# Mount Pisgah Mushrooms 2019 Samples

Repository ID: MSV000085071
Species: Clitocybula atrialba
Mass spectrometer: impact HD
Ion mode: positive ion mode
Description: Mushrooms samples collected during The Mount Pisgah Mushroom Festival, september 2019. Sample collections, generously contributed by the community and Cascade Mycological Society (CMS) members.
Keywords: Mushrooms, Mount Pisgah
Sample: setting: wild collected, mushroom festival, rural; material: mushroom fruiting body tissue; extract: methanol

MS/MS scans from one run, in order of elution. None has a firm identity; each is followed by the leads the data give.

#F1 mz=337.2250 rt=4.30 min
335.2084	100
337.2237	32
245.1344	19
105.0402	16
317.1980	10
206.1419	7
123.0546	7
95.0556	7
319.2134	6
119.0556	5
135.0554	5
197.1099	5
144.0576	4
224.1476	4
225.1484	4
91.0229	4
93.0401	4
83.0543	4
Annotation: Candidate ion formulas, none certain: C17H29N4O3+ (score 0.59, explains 66%). Top candidate: [M+H]+ of C17H28N4O3. Assuming C17H29N4O3+: main product ions: 319.2134 C17H27N4O2+, 225.1484 C13H21O3+, 135.0554 C7H7N2O+, 123.0546 C6H7N2O+. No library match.

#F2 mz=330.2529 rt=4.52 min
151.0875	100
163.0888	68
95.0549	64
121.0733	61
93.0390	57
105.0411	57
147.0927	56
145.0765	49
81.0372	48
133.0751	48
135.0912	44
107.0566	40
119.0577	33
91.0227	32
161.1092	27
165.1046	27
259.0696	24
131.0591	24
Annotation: Fragments with one fitting formula: 145.0765 C9H9N2+, 135.0912 C8H11N2+. No formula scored well. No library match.

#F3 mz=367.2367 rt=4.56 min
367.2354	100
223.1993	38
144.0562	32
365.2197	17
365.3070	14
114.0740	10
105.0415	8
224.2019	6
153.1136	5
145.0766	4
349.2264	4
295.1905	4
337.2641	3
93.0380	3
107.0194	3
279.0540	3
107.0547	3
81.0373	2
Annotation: Losses from the precursor: H2O to 349.2264. No formula scored well. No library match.

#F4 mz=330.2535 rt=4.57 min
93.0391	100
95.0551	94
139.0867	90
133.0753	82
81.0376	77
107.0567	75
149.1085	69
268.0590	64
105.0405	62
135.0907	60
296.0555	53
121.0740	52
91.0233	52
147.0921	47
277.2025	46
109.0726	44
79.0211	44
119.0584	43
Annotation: Fragments with one fitting formula: 147.0921 C9H11N2+, 139.0867 C7H11N2O+, 133.0753 C8H9N2+. No formula scored well. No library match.

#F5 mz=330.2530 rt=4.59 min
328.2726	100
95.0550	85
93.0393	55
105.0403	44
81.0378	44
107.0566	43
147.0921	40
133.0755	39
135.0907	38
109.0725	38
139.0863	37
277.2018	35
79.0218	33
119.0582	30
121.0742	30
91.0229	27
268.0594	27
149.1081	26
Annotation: Fragments with one fitting formula: 147.0921 C9H11N2+, 133.0755 C8H9N2+. No formula scored well. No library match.

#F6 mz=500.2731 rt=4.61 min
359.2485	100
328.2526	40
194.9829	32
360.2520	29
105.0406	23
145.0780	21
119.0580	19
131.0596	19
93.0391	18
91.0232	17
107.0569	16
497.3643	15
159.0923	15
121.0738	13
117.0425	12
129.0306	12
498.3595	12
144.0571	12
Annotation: Fragments with one fitting formula: 131.0596 C8H7N2+. No formula scored well. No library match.

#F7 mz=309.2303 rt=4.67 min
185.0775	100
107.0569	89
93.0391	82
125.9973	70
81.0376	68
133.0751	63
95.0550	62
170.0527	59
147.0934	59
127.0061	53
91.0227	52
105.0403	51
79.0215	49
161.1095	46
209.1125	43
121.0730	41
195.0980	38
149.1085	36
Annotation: No formula scored well. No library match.

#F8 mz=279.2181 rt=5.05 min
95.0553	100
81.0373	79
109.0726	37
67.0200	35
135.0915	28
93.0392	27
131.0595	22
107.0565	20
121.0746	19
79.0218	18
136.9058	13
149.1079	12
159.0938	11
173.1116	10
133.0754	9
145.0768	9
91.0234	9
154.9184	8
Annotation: Fragments with one fitting formula: 135.0915 C8H11N2+, 133.0754 C8H9N2+. No formula scored well. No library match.
